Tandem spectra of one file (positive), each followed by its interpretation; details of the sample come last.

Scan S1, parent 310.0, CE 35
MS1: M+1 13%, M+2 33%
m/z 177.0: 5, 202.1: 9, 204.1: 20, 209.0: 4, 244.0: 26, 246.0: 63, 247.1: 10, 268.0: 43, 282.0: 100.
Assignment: Likely inorganic or metal-containing ion. A better scan would help confirm this. Elutes at 0.5 min.

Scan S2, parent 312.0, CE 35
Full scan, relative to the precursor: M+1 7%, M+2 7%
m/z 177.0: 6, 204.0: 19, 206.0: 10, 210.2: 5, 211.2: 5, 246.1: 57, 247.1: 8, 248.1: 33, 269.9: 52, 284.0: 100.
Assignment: Likely inorganic or metal-containing ion. A better scan would help confirm this. Elutes at 0.5 min.

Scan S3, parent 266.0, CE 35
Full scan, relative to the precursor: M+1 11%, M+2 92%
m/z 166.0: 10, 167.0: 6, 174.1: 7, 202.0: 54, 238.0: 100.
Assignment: Likely inorganic or metal-containing ion. A better scan would help confirm this. Elutes at 0.5 min.

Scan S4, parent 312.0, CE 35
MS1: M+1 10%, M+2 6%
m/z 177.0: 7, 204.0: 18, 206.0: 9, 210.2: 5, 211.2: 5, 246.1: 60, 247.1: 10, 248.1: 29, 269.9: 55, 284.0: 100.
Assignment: Likely inorganic or metal-containing ion. A better scan would help confirm this. Elutes at 0.5 min.

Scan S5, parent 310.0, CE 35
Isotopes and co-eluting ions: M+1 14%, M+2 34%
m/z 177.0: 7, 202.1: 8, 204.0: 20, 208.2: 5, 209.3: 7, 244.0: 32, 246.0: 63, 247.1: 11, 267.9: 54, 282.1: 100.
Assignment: Likely inorganic or metal-containing ion. A better scan would help confirm this. Elutes at 0.5 min.

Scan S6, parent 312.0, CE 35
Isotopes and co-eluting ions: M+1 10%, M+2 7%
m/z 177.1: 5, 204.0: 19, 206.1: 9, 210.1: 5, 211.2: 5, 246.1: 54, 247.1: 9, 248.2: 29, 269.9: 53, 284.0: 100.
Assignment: Likely inorganic or metal-containing ion. A better scan would help confirm this. Elutes at 0.5 min.

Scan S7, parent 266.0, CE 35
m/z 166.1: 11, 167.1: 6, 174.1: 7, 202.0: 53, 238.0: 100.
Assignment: Likely inorganic or metal-containing ion. A better scan would help confirm this. Elutes at 0.5 min.

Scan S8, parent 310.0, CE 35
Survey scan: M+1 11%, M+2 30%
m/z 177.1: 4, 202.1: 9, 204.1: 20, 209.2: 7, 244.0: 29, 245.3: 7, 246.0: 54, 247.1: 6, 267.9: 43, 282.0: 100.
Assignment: Likely inorganic or metal-containing ion. A better scan would help confirm this. Elutes at 0.5 min.

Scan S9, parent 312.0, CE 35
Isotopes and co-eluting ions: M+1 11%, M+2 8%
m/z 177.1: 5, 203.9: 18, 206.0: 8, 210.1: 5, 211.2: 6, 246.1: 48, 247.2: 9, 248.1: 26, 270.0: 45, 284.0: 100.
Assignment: Likely inorganic or metal-containing ion. A better scan would help confirm this. Elutes at 0.5 min.

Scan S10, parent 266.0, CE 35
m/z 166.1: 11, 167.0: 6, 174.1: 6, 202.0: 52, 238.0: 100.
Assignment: Likely inorganic or metal-containing ion. A better scan would help confirm this. Elutes at 0.5 min.

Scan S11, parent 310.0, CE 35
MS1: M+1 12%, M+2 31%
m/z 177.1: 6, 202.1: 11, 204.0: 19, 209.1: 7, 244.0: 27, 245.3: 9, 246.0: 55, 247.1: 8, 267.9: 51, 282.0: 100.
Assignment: Likely inorganic or metal-containing ion. A better scan would help confirm this. Elutes at 0.6 min.

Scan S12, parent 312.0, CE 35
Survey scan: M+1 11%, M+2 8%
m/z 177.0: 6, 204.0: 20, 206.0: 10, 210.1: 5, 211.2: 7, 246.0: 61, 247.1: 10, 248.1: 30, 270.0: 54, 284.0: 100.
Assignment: Likely inorganic or metal-containing ion. A better scan would help confirm this. Elutes at 0.6 min.

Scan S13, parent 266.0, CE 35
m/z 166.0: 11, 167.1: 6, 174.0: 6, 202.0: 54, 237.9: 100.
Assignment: Likely inorganic or metal-containing ion. A better scan would help confirm this. Elutes at 0.6 min.

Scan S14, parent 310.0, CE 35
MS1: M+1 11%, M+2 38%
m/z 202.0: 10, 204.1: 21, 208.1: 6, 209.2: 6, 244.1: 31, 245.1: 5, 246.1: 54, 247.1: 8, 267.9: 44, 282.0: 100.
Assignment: Likely inorganic or metal-containing ion. A better scan would help confirm this. Elutes at 0.6 min.

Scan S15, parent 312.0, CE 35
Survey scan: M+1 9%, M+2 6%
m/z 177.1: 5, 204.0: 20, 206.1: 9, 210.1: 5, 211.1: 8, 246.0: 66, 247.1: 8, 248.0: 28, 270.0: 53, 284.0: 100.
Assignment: Likely inorganic or metal-containing ion. A better scan would help confirm this. Elutes at 0.6 min.

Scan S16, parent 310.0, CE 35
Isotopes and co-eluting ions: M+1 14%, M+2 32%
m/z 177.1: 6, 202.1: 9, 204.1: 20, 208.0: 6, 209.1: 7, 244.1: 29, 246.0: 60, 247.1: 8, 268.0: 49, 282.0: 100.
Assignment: Likely inorganic or metal-containing ion. A better scan would help confirm this. Elutes at 0.6 min.

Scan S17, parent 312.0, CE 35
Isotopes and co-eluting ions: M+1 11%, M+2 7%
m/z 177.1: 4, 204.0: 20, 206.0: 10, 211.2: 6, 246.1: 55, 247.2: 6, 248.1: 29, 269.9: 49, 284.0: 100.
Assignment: Likely inorganic or metal-containing ion. A better scan would help confirm this. Elutes at 0.6 min.

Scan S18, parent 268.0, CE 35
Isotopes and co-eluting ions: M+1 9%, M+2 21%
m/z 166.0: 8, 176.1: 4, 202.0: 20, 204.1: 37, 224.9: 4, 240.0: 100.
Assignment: Likely inorganic or metal-containing ion. A better scan would help confirm this. Elutes at 0.6 min.

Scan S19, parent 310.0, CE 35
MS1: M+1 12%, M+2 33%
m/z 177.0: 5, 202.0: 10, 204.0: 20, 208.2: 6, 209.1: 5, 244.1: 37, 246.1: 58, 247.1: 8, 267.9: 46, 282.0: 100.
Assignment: Likely inorganic or metal-containing ion. A better scan would help confirm this. Elutes at 0.6 min.

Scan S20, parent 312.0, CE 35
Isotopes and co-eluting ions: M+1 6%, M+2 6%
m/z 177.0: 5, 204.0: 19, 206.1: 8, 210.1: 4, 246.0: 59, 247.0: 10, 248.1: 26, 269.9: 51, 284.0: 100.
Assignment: Likely inorganic or metal-containing ion. A better scan would help confirm this. Elutes at 0.6 min.

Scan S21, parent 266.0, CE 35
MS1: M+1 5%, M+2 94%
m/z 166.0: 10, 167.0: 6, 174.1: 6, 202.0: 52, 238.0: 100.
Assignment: Likely inorganic or metal-containing ion. A better scan would help confirm this. Elutes at 0.6 min.

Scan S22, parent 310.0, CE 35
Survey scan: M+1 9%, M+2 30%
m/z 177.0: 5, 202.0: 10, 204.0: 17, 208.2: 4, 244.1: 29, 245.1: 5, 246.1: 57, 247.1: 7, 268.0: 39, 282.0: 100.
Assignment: Likely inorganic or metal-containing ion. A better scan would help confirm this. Elutes at 0.7 min.

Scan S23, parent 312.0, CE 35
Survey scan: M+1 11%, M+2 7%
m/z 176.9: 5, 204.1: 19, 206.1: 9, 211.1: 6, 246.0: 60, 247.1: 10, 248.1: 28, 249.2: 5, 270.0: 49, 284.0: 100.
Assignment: Likely inorganic or metal-containing ion. A better scan would help confirm this. Elutes at 0.7 min.

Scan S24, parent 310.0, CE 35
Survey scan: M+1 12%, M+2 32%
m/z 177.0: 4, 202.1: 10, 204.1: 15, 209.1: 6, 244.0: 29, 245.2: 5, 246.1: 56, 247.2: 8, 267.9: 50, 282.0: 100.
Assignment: Likely inorganic or metal-containing ion. A better scan would help confirm this. Elutes at 0.7 min.

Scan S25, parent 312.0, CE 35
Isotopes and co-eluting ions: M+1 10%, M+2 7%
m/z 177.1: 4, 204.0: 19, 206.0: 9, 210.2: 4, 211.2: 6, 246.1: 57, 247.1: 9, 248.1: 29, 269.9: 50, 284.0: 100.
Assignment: Likely inorganic or metal-containing ion. A better scan would help confirm this. Elutes at 0.7 min.

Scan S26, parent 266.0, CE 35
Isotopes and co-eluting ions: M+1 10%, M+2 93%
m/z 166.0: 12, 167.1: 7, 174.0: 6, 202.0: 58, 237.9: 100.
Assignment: Likely inorganic or metal-containing ion. Elutes at 0.7 min.

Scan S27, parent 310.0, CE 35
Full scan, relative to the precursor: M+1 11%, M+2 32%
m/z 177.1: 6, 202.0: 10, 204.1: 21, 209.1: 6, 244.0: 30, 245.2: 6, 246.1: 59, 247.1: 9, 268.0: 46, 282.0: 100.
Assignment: Likely inorganic or metal-containing ion. A better scan would help confirm this. Elutes at 0.7 min.

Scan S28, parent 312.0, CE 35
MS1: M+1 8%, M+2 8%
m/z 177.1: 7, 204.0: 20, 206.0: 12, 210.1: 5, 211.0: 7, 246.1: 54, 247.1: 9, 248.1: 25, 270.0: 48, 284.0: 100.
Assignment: Likely inorganic or metal-containing ion. A better scan would help confirm this. Elutes at 0.7 min.

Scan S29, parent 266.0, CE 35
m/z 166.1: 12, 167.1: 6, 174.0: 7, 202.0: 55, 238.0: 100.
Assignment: Likely inorganic or metal-containing ion. A better scan would help confirm this. Elutes at 0.7 min.

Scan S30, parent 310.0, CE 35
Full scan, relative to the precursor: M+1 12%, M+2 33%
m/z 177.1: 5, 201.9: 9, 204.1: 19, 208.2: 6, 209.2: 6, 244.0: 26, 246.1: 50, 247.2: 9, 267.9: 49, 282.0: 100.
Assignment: Likely inorganic or metal-containing ion. A better scan would help confirm this. Elutes at 0.7 min.

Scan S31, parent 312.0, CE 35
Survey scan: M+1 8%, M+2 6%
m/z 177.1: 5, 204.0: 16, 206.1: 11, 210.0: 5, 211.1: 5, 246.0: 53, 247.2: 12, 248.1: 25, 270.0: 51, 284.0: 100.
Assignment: Likely inorganic or metal-containing ion. A better scan would help confirm this. Elutes at 0.7 min.

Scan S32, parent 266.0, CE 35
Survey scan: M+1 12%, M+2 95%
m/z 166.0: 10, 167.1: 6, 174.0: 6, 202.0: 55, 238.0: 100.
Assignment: Likely inorganic or metal-containing ion. Elutes at 0.8 min.

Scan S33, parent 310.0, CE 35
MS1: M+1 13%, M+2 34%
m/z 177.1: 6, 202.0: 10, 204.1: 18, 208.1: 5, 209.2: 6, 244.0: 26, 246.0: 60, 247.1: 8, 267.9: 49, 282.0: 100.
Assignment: Likely inorganic or metal-containing ion. A better scan would help confirm this. Elutes at 0.8 min.

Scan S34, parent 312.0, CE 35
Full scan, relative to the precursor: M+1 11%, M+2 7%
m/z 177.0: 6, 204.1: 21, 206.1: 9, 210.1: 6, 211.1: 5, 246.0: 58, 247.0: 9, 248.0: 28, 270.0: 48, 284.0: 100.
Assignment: Likely inorganic or metal-containing ion. A better scan would help confirm this. Elutes at 0.8 min.

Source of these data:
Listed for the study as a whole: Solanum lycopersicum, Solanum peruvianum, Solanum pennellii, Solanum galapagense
MS platform: LTQ-FT (Thermo Fisher Scientific)
Run details: tissue: fruit; cultivar: LA3858; organism: Solanum peruvianum
Title: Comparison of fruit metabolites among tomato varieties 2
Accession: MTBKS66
